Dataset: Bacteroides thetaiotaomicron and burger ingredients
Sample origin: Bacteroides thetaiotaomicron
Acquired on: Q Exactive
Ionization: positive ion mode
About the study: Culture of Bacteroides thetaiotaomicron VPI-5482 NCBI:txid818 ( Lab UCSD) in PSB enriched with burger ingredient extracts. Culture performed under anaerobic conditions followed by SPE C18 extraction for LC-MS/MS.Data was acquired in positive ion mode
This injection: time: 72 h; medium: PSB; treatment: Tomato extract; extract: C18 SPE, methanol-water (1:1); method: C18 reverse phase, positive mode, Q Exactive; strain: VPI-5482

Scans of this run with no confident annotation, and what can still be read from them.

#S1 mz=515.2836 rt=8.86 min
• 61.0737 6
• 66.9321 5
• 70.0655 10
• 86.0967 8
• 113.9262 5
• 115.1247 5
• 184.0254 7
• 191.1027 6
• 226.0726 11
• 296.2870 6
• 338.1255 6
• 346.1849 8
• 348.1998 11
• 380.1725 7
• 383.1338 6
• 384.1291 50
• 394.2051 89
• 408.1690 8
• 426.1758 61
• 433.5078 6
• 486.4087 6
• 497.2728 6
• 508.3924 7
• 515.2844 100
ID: Small ions: 86.0967 C5H12N+, 70.0655 C4H8N+. Formula: undetermined. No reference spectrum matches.

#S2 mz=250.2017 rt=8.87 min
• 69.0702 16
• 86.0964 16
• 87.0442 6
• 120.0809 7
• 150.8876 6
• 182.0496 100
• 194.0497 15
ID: Small ions: 86.0964 C5H12N+. Commonly read as 86.0964 (leucine or isoleucine immonium), though other structures fit. Formula: undetermined. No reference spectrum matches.

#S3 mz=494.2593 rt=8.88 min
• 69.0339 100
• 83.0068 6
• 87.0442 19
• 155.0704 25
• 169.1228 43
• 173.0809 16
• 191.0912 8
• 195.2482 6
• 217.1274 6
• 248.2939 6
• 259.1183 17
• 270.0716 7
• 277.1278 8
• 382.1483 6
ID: Main product ions: 169.1228 C10H17O2+, 69.0339 C4H5O+. Tentative composition C22H40NO11+.
Ranked candidates for C22H36O11 [M+NH4]+: CCOC(=O)CC(C)OC(=O)CC(C)OC(=O)CC(C)OC(=O)CC(C)OC(=O)CC(C)O (in silico) 0.13 | not listed 0.87

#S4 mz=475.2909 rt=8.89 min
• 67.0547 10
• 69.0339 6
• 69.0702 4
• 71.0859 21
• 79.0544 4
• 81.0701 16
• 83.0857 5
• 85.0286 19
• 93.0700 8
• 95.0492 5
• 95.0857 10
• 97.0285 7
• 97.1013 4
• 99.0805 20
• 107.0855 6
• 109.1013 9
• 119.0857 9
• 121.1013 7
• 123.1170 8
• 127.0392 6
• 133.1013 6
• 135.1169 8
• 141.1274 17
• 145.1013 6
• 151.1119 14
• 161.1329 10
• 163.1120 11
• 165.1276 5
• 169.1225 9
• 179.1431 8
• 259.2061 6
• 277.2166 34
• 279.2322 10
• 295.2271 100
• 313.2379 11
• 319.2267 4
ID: Mass differences fit C6H10O5 to 313.2379, C6H12O6 to 295.2271. Peaks explained: 295.2271 C18H31O3+, 277.2166 C18H29O2+, 141.1274 C9H17O+, 99.0805 C6H11O+, 85.0286 C4H5O2+, 71.0859 C5H11+. Tentative composition C24H43O9+.

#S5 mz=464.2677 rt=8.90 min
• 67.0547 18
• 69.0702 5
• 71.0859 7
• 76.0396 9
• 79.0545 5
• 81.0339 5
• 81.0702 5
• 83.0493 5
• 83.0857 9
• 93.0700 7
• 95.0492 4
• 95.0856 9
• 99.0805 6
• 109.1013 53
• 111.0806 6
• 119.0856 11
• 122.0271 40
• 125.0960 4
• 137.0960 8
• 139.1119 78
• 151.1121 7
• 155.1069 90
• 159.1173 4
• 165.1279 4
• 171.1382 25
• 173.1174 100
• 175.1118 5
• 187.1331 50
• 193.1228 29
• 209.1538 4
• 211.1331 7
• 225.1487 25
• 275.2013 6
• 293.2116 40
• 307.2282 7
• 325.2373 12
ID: Small ions: 173.1174 C9H17O3+, 171.1382 C10H19O2+, 155.1069 C9H15O2+, 139.1119 C9H15O+, 109.1013 C8H13+. Formula candidates: C22H42NO7S+, score 0.36. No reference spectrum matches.

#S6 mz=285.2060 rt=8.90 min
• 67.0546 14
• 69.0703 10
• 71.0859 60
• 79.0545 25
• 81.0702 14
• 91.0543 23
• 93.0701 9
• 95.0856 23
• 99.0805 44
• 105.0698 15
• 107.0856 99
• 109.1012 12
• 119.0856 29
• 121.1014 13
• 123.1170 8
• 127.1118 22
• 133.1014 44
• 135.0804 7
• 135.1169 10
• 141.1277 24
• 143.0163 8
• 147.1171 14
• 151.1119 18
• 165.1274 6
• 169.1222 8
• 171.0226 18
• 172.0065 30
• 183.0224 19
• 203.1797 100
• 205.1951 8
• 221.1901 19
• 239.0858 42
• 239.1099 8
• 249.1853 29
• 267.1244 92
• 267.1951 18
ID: Mass differences fit H2O to 267.1951, 2 H2O to 249.1853, CH2O2 + H2O to 221.1901. Fragment formulas: 203.1797 C15H23+, 107.0856 C8H11+, 99.0805 C6H11O+, 71.0859 C5H11+. Likely formula C16H28O4 ([M+H]+, ion C16H29O4+).

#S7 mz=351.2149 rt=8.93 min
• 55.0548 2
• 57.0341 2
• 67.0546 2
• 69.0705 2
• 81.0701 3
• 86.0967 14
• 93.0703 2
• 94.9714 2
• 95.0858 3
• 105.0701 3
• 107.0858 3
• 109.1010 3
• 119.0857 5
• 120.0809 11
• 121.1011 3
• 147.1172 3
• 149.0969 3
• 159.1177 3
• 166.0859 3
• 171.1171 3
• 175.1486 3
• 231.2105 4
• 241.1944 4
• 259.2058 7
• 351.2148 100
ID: Small ions: 159.1177 C12H15+, 120.0809 C8H10N+, 119.0857 C9H11+, 95.0858 C7H11+, 86.0967 C5H12N+. Commonly read as 120.0809 (phenylalanine immonium), 86.0967 (leucine or isoleucine immonium), though other structures fit. Formula: undetermined. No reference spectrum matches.

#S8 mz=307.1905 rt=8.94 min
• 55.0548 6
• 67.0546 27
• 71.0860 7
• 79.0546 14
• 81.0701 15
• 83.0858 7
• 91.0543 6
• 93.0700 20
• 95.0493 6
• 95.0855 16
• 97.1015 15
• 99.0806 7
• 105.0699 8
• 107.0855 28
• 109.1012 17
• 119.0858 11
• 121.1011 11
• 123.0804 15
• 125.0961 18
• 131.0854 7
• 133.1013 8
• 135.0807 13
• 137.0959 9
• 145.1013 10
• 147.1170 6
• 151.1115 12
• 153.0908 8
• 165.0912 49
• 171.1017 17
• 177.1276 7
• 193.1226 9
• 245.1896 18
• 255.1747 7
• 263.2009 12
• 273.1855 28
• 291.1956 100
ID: Mass differences fit CO2 to 263.2009. The ion is C18H27O4+.
